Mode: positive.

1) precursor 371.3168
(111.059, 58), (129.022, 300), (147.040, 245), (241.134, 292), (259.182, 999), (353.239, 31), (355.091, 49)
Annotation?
Ion formula C22H43O4+; adduct and structure open. This scan alone may not settle the call. Much of the strong signal is not assigned to this ion. It comes off at 709 s.

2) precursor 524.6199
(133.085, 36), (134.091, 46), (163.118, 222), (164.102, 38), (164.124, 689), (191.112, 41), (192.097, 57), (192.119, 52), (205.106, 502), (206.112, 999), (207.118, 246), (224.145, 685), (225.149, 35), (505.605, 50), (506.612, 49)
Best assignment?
Reads as inorganic or metal-containing ion. This scan alone may not settle the call. Confidence 0.78. It comes off at 706 s.

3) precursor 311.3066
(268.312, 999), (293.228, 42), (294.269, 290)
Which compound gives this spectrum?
Best ion formula, uncertain: C19H39N2O+. This scan alone may not settle the call. Much of the strong signal is not assigned to this ion. It comes off at 709 s.

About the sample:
Instrument: LTQ Velos ETD
Method: lipidomics LC-MS/MS positive mode
Run type: pooled QC
Dataset: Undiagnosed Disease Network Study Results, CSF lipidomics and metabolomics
